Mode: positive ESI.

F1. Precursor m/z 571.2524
122.060 13 C7H8NO+
130.086 5 C6H12NO2+
217.061 7 C11H9N2O3+
218.093 5 C11H12N3O2+
234.087 5 C11H12N3O3+
241.191 8 C13H25N2O2+
246.088 6 C12H12N3O3+
252.098 7 C11H14N3O4+
263.114 100 C12H15N4O3+
264.117 8
274.083 20 C13H12N3O4+
291.109 74 C13H15N4O4+
292.093 11 C13H14N3O5+
292.112 6
Result: Ion formula probably C27H35N6O8+. Confidence 0.56. tR 197 s.

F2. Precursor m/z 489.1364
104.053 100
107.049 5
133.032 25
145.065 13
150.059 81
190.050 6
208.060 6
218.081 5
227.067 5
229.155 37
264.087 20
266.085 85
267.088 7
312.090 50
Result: By mass alone: 107.049 C7H7O+. Tentative formulas, best first: C20H29N2O8S2+ 0.15. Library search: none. tR 197 s.

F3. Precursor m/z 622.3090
103.075 7 C5H11O2+
120.081 27 C8H10N+
122.060 6 C7H8NO+
133.086 7 C6H13O3+
197.129 12 C10H17N2O2+
215.139 14 C10H19N2O3+
225.124 10 C11H17N2O3+
235.108 100 C12H15N2O3+
236.111 7
263.103 46 C13H15N2O4+
380.183 7 C18H26N3O6+
459.224 8
503.249 9 C25H35N4O7+
622.307 7 C29H44N5O10+ precursor
Result: Likely formula C29H43N5O10 ([M+H]+, ion C29H44N5O10+). Confidence 0.79. tR 198 s.
Structure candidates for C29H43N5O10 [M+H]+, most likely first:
  CC(C)CC(N)C(=O)NC(CC(=O)O)C(=O)NC(Cc1ccccc1)C(=O)NC(CC(=O)O)C(=O)NC(CC(C)C)C(=O)O: 0.07
  CCC(C)C(NC(=O)C(N)CCC(=O)O)C(=O)NC(CC(=O)O)C(=O)NC(Cc1ccccc1)C(=O)NC(C(=O)O)C(C)C (in silico): 0.05
  CCC(C)C(NC(=O)C(NC(=O)C(CC(=O)O)NC(=O)C(Cc1ccccc1)NC(=O)C(N)CC(=O)O)C(C)CC)C(=O)O (in silico): 0.03
  other: 0.85

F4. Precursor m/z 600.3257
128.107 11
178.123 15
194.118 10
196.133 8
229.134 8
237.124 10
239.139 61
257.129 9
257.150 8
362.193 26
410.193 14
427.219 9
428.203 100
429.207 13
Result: By mass alone: 128.107 C7H14NO+. No formula scored well. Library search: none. tR 198 s.

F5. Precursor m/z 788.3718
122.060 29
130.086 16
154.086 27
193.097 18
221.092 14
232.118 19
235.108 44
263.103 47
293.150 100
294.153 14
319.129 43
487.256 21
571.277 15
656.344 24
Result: By mass alone: 154.086 C8H12NO2+, 130.086 C6H12NO2+, 122.060 C7H8NO+. No formula scored well. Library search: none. tR 200 s.

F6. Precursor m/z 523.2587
120.081 7 C8H10N+
218.118 16 C13H16NO2+
246.113 6 C14H16NO3+
261.127 100
262.131 7
263.141 3
279.145 5 C13H19N4O3+
357.181 12
374.208 28 C20H28N3O4+
375.211 4
Result: Ion formula probably C25H39N4O6S+. Confidence 0.54. tR 203 s.

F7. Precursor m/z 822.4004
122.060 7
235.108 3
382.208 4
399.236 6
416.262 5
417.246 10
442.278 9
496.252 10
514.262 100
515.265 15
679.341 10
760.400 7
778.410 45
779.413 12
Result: Precursor loses CO2 to 778.410. By mass alone: 122.060 C7H8NO+. No formula scored well. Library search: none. tR 204 s.

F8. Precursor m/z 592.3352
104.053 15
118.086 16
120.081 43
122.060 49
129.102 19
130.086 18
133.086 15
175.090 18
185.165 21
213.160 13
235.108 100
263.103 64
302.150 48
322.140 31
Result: By mass alone: 133.086 C6H13O3+, 130.086 C6H12NO2+, 129.102 C6H13N2O+, 122.060 C7H8NO+, 120.081 C8H10N+, 118.086 C5H12NO2+. Often a marker: 133.086 (polyethylene glycol unit), 120.081 (phenylalanine immonium); isomers are possible. Tentative formulas, best first: C29H46N5O8+ 0.10. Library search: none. tR 204 s.

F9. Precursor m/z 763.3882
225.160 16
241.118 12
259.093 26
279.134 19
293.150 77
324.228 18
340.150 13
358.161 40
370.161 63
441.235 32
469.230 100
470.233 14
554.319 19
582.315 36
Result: No formula scored well. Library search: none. tR 208 s.

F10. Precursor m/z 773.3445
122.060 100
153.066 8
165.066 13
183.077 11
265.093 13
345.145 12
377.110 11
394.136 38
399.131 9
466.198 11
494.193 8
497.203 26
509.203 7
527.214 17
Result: By mass alone: 153.066 C7H9N2O2+, 122.060 C7H8NO+. No formula scored well. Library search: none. tR 209 s.

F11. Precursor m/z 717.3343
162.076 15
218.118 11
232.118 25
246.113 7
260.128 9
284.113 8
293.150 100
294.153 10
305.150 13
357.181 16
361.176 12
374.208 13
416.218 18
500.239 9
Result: By mass alone: 162.076 C6H12NO4+. Tentative formulas, best first: C35H49N4O12+ 0.09. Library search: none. tR 210 s.

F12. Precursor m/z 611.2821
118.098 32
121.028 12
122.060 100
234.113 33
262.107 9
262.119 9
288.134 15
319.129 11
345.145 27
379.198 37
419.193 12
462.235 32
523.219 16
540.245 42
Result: By mass alone: 122.060 C7H8NO+, 118.098 C4H12N3O+. Tentative formulas, best first: C30H39N6O8+ 0.28. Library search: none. tR 210 s.

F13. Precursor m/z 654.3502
122.060 37 C7H8NO+
140.071 7 C7H10NO2+
208.133 7 C12H18NO2+
210.160 16 C11H20N3O+
221.129 60 C12H17N2O2+
225.160 16 C12H21N2O2+
249.124 38 C13H17N2O3+
293.150 100 C15H21N2O4+
294.153 10
357.181 19 C20H25N2O4+
360.192 13 C19H26N3O4+
362.208 13 C19H28N3O4+
374.208 13 C20H28N3O4+
473.276 17 C25H37N4O5+
Result: Likely formula C34H47N5O8 ([M+H]+, ion C34H48N5O8+). A better scan would help confirm this. Confidence 0.84. tR 211 s.
Structure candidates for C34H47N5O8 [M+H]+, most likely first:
  CC(C)CC(NC(=O)C1CCCN1C(=O)C(NC(=O)C(Cc1ccc(O)cc1)NC(=O)C(N)Cc1ccc(O)cc1)C(C)C)C(=O)O: 0.15
  other: 0.85

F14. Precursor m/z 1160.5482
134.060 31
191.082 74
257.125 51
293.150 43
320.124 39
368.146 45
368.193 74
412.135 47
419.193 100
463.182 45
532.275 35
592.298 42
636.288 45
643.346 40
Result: No formula scored well. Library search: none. tR 213 s.

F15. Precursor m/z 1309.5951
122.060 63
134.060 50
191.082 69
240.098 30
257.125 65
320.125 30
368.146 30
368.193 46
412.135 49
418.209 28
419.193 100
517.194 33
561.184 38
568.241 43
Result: By mass alone: 122.060 C7H8NO+. No formula scored well. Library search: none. tR 219 s.

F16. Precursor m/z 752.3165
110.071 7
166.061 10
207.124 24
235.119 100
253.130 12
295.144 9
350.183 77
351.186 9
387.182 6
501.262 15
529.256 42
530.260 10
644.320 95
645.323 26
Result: By mass alone: 110.071 C5H8N3+. Tentative formulas, best first: C38H50N5O7S2+ 0.09. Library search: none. tR 221 s.

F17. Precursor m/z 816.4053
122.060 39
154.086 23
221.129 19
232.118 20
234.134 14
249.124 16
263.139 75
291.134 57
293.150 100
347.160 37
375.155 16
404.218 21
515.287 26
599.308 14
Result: By mass alone: 154.086 C8H12NO2+, 122.060 C7H8NO+. No formula scored well. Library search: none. tR 223 s.

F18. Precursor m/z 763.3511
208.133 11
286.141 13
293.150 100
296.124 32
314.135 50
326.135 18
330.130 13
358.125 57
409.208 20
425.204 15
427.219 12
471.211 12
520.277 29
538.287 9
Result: No formula scored well. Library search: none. tR 226 s.

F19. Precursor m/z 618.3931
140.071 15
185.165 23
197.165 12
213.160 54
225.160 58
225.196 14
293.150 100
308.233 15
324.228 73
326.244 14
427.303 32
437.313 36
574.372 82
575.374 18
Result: By mass alone: 140.071 C7H10NO2+. No formula scored well. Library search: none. tR 229 s.

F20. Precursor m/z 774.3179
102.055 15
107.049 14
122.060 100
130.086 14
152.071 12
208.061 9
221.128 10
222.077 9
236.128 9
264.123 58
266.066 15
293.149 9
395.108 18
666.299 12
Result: By mass alone: 152.071 C8H10NO2+, 130.086 C6H12NO2+, 122.060 C7H8NO+, 107.049 C7H7O+, 102.055 C4H8NO2+. No formula scored well. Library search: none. tR 232 s.

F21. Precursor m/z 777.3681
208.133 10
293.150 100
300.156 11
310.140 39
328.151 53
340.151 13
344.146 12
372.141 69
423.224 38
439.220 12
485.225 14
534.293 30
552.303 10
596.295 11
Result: No formula scored well. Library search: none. tR 233 s.

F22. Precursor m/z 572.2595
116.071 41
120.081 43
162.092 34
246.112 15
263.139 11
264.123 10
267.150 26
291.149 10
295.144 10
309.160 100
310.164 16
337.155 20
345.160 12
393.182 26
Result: By mass alone: 120.081 C8H10N+, 116.071 C5H10NO2+. Often a marker: 120.081 (phenylalanine immonium); isomers are possible. No formula scored well. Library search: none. tR 234 s.

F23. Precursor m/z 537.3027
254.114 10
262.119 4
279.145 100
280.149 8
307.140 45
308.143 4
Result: No formula scored well. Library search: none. tR 236 s.

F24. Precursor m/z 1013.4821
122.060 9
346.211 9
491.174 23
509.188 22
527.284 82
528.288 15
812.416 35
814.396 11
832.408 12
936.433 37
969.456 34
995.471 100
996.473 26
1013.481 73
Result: Precursor loses H2O to 995.471. By mass alone: 122.060 C7H8NO+. No formula scored well. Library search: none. tR 238 s.

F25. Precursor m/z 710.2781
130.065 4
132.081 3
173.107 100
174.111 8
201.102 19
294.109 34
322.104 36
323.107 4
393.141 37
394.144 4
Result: By mass alone: 173.107 C11H13N2+. Tentative formulas, best first: C33H40N7O11+ 0.10. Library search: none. tR 239 s.

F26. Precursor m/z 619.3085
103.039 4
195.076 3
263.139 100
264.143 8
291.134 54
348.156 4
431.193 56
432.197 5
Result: No formula scored well. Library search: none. tR 240 s.

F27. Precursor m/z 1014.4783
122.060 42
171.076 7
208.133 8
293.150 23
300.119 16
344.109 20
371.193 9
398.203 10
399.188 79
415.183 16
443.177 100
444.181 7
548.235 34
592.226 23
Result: By mass alone: 171.076 C7H11N2O3+, 122.060 C7H8NO+. No formula scored well. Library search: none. tR 241 s.

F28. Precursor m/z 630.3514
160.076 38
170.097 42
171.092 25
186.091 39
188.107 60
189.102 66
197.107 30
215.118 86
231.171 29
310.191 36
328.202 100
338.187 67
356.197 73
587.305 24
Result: By mass alone: 171.092 C11H11N2+, 170.097 C12H12N+. No formula scored well. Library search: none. tR 241 s.

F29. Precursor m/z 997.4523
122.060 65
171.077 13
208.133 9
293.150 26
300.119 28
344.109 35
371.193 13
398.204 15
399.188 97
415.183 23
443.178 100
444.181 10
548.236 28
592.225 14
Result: By mass alone: 171.077 C7H11N2O3+, 122.060 C7H8NO+. No formula scored well. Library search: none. tR 241 s.

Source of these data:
Species: Tumebacillus sp. BK434
Instrument: Q Exactive
Study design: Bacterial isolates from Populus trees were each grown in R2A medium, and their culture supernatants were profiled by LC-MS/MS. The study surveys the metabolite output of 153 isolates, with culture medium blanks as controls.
Material: culture supernatant
Medium: R2A
Extract: methanol-water (1:1)
Method: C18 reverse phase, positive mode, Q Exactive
Strain: Tumebacillus sp. BK434
Data set: Populus trees 153 microbial isolates
Accession: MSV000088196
